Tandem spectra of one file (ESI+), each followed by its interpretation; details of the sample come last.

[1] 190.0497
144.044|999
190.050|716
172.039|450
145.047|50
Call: [M+H]+ of C10H7NO3, probably Kynurenic acid, O=C(O)c1cc(=O)c2ccccc2[nH]1. Retention time: 1.1 min.
Peak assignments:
- 144.044 = C9H6NO+ loss of CH2O2
- 172.039 = C10H6NO2+ loss of H2O
- 190.050 = C10H8NO3+ (precursor)
Chance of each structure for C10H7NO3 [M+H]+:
- Kynurenic acid, O=C(O)c1cc(=O)c2ccccc2[nH]1 0.78
- 8-hydroxy-2-quinolinecarboxylic acid, O=C(O)c1ccc2cccc(O)c2n1 0.04
- none of these 0.18

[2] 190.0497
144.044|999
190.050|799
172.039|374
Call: [M+H]+ of C10H7NO3, probably Kynurenic acid, O=C(O)c1cc(=O)c2ccccc2[nH]1. Retention time: 1.1 min.
Peak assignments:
- 144.044 = C9H6NO+ loss of CH2O2
- 172.039 = C10H6NO2+ loss of H2O
- 190.050 = C10H8NO3+ (precursor)
Chance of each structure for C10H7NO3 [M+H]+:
- Kynurenic acid, O=C(O)c1cc(=O)c2ccccc2[nH]1 0.78
- 8-hydroxy-2-quinolinecarboxylic acid, O=C(O)c1ccc2cccc(O)c2n1 0.04
- none of these 0.18

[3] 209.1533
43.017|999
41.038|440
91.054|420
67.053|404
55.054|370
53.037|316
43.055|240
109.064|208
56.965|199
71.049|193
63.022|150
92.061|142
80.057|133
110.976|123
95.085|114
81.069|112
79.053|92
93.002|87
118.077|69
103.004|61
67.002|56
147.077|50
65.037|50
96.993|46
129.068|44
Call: Ion C13H21O2+, likely [M+H]+ of C13H20O2; structure open. Retention time: 1.1 min.
Peak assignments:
- 41.038 = C3H5+
- 43.017 = C2H3O+
- 43.055 = C3H7+
- 53.037 = C4H5+
- 55.054 = C4H7+
- 63.022 = C5H3+
- 67.053 = C5H7+
- 71.049 = C4H7O+
- 79.053 = C6H7+
- 81.069 = C6H9+
- 91.054 = C7H7+
- 92.061 = C7H8+•
- 95.085 = C7H11+
- 109.064 = C7H9O+

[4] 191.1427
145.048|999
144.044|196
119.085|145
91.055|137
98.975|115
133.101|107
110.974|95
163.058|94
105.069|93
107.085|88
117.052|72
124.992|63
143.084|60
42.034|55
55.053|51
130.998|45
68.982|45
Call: Ion formula probably C13H19O+. Much of the strong signal is not assigned to this ion. Retention time: 1.2 min.

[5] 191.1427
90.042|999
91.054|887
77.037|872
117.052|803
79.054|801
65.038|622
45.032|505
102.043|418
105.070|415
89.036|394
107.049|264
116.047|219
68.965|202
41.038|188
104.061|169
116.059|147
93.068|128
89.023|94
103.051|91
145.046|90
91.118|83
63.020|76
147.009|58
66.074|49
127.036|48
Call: Ion C13H19O+, likely [M+H]+ of C13H18O; structure open. Retention time: 1.1 min.
Peak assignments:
- 41.038 = C3H5+
- 45.032 = C2H5O+
- 65.038 = C5H5+
- 77.037 = C6H5+
- 79.054 = C6H7+
- 91.054 = C7H7+
- 93.068 = C7H9+ loss of C6H10O
- 105.070 = C8H9+ loss of C5H10O
- 107.049 = C7H7O+ loss of C6H12

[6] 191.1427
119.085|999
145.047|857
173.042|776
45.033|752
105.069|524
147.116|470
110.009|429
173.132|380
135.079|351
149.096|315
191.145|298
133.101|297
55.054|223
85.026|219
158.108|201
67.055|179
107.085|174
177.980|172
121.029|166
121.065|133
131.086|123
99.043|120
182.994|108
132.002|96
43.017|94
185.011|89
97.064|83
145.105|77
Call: Ion C13H19O+, likely [M+H]+ of C13H18O; structure open. Retention time: 1.1 min.
Peak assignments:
- 43.017 = C2H3O+
- 45.033 = C2H5O+
- 55.054 = C4H7+
- 67.055 = C5H7+
- 97.064 = C6H9O+ loss of C7H10
- 105.069 = C8H9+ loss of C5H10O
- 107.085 = C8H11+ loss of C5H8O
- 119.085 = C9H11+ loss of C4H8O
- 121.065 = C8H9O+ loss of C5H10
- 133.101 = C10H13+ loss of C3H6O
- 135.079 = C9H11O+ loss of C4H8
- 147.116 = C11H15+ loss of C2H4O
- 149.096 = C10H13O+ loss of C3H6
- 158.108 = C12H14+•
- 173.132 = C13H17+ loss of H2O
Chance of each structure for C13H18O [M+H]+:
- 4-[(E)-but-2-enylidene]-3,5,5-trimethylcyclohex-2-en-1-one, CC=CC=C1C(C)=CC(=O)CC1(C)C 0.33
- 4,4,7-trimethyl-3,6,7,8-tetrahydronaphthalen-2-one, CC1CC=C2C(=CC(=O)CC2(C)C)C1 0.06
- none of these 0.61

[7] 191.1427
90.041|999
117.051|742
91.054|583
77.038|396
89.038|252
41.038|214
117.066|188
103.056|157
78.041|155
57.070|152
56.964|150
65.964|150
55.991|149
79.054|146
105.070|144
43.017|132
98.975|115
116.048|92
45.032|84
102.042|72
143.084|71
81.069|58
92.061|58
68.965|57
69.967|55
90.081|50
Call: Ion formula probably C13H19O+. Much of the strong signal is not assigned to this ion. Retention time: 1.2 min.

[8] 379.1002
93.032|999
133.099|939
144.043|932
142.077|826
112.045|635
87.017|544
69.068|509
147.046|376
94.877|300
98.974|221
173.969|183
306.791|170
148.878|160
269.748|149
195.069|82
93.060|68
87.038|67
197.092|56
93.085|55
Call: Composition C16H20NaO9+; not identified further. A better scan would help confirm this. Much of the strong signal is not assigned to this ion. Retention time: 1.2 min.

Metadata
Sample origin: Thapsia garganica
Preparation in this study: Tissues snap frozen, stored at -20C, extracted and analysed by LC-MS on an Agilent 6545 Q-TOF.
Data set: Thapsia Chemical Defense
